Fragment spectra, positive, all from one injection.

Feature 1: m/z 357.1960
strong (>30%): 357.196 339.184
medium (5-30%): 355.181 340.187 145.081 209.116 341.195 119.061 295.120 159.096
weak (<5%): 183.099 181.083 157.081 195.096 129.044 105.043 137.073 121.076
Mass differences fit H2O to 339.184. Small ions: 129.044 C8H5N2+, 119.061 C7H7N2+. Eluted at 2.9 min.

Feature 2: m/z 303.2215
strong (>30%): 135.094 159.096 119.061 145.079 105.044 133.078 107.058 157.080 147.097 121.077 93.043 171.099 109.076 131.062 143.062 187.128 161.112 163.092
Not annotated. Eluted at 2.9 min.

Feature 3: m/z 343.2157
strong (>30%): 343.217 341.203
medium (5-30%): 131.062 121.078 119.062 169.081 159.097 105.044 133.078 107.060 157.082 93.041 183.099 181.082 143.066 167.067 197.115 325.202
Small ions: 107.060 C6H7N2+, 105.044 C6H5N2+. Eluted at 2.9 min.

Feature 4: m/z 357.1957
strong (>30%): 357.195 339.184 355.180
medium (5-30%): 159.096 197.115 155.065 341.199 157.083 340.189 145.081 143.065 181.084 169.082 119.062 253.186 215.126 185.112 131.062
Mass differences fit H2O to 339.184. Eluted at 3.0 min.

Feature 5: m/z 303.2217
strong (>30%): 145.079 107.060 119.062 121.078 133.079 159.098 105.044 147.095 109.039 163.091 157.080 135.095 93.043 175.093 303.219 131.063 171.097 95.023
No confident match or formula. Eluted at 3.0 min.

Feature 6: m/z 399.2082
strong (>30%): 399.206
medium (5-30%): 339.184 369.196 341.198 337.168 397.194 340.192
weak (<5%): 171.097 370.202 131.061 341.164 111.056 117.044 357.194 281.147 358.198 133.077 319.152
Mass differences fit CH2O to 369.196. Small ions: 131.061 C8H7N2+. Eluted at 3.0 min.

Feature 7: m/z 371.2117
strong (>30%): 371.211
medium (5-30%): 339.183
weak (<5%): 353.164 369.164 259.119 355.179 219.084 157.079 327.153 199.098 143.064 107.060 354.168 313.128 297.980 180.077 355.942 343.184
Small ions: 107.060 C6H7N2+. Eluted at 3.0 min.

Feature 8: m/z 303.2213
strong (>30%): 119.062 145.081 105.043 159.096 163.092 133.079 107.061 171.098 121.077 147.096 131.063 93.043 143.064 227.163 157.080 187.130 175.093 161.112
Not annotated. Eluted at 3.0 min.

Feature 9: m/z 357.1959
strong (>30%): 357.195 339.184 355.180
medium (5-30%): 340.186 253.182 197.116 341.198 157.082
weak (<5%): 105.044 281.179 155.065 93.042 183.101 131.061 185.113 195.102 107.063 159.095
Candidate ion formulas, none certain: C16H29N4O3S+ 0.15. Mass differences fit H2O to 339.184. Small ions: 131.061 C8H7N2+. Eluted at 3.0 min.

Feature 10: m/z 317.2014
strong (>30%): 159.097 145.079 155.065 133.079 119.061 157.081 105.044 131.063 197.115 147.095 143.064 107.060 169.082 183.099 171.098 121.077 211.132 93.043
Small ions: 107.060 C6H7N2+. Eluted at 3.1 min.

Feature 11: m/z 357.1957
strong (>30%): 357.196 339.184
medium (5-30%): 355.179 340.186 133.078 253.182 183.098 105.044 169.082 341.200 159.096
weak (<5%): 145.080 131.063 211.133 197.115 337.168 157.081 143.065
Candidate ion formulas, none certain: C16H29N4O3S+ 0.09. Mass differences fit H2O to 339.184. Small ions: 105.044 C6H5N2+. Eluted at 3.1 min.

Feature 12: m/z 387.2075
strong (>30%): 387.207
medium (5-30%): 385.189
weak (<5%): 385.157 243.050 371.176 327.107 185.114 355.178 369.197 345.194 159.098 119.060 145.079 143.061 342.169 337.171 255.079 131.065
Mass differences fit H2O to 369.197. Small ions: 119.060 C7H7N2+. Eluted at 3.1 min.

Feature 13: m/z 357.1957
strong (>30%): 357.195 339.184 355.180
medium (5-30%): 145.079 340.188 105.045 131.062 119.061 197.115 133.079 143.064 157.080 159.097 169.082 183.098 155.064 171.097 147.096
Mass differences fit H2O to 339.184. Small ions: 105.045 C6H5N2+. Eluted at 3.1 min.

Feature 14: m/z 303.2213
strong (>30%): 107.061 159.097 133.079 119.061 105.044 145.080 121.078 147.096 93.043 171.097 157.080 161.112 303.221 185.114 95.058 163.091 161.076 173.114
Unassigned. Eluted at 3.1 min.

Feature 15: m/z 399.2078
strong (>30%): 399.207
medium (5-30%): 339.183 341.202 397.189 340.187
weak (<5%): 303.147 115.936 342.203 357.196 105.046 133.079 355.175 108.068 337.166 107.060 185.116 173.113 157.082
Mass differences fit C2H2O to 357.196. Small ions: 107.060 C6H7N2+. Eluted at 3.2 min.

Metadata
Organism: Sarcophyton glaucum
MS platform: maXis
Study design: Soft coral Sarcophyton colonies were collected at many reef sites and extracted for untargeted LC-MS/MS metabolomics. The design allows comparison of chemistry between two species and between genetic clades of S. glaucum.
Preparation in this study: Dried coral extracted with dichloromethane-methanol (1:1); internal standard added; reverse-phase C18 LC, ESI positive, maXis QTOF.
Sample: material: soft coral tissue, dried; extract: dichloromethane-methanol (1:1); latitude and longitude as deposited: 7.18 N, 134.36 E; genotype: clade F; method: C18 reverse phase, ESI positive, maXis
Study: Sarcophyton coral samples from Palau
